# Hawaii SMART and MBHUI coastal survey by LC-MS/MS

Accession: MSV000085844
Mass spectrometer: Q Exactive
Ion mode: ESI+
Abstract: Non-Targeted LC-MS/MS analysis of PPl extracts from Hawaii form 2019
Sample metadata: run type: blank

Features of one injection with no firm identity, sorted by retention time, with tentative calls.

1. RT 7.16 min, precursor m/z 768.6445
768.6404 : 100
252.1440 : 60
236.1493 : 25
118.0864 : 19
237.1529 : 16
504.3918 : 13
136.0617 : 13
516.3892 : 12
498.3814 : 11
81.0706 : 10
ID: Small ions: 136.0617 C5H6N5+, 118.0864 C5H12NO2+, 81.0706 C6H9+.

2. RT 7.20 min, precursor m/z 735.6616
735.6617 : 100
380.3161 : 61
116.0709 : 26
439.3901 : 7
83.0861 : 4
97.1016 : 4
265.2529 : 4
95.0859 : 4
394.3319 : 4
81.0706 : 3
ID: Small ions: 116.0709 C5H10NO2+, 97.1016 C7H13+, 95.0859 C7H11+, 83.0861 C6H11+, 81.0706 C6H9+. Candidate ion formulas, none certain: C45H87N2O5+, score 0.46.

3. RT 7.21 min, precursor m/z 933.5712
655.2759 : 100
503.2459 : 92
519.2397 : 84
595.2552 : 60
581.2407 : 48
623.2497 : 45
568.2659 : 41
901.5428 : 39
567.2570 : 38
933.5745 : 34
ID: Not annotated.

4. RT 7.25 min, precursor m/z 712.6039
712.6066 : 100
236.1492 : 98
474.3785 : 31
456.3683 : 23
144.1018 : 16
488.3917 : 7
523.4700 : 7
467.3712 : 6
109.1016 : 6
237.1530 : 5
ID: Small ions: 144.1018 C7H14NO2+, 109.1016 C8H13+.

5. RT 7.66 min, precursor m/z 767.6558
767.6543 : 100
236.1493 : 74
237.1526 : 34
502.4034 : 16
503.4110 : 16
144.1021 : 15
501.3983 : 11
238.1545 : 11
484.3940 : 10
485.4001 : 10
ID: Small ions: 144.1021 C7H14NO2+.

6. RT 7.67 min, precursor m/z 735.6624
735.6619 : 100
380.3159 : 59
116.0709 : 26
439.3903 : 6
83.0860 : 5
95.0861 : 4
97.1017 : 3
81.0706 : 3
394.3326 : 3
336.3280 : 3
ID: Small ions: 116.0709 C5H10NO2+, 97.1017 C7H13+, 95.0861 C7H11+, 83.0860 C6H11+, 81.0706 C6H9+. Candidate ion formulas, none certain: C45H87N2O5+, score 0.18.

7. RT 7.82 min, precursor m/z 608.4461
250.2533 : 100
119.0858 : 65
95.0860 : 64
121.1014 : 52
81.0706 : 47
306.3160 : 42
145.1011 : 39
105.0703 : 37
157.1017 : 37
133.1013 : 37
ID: Candidate ion formulas, none certain: C42H58NO2+, score 0.75. If C42H58NO2+: fragments: 306.3160 C21H40N+, 250.2533 C17H32N+, 157.1017 C12H13+, 145.1011 C11H13+, 133.1013 C10H13+, 121.1014 C9H13+, 119.0858 C9H11+, 105.0703 C8H9+, 95.0860 C7H11+, 81.0706 C6H9+.

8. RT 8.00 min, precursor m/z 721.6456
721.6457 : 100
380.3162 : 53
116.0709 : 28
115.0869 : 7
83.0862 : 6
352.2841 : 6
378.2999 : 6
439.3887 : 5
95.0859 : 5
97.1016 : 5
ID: Candidate ion formulas, none certain: C44H85N2O5+, score 0.67. If C44H85N2O5+: main product ions: 439.3887 C26H51N2O3+, 380.3162 C23H42NO3+, 378.2999 C23H40NO3+, 352.2841 C21H38NO3+, 116.0709 C5H10NO2+, 115.0869 C5H11N2O+, 97.1016 C7H13+, 95.0859 C7H11+, 83.0862 C6H11+.

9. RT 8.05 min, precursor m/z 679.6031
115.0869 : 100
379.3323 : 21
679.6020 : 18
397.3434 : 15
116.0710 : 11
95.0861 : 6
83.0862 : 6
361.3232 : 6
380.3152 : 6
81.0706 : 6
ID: Small ions: 116.0710 C5H10NO2+, 115.0869 C5H11N2O+, 95.0861 C7H11+, 83.0862 C6H11+, 81.0706 C6H9+.

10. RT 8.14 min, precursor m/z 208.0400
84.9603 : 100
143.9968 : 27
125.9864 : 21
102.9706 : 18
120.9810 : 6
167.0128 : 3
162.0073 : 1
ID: Probably not a sample metabolite as such: calcium adduct ion, CaC7H10N3O2+.

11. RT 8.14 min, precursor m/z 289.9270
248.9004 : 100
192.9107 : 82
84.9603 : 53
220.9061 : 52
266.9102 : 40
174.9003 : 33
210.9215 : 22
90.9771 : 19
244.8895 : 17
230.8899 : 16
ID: Likely inorganic or metal-containing ion.
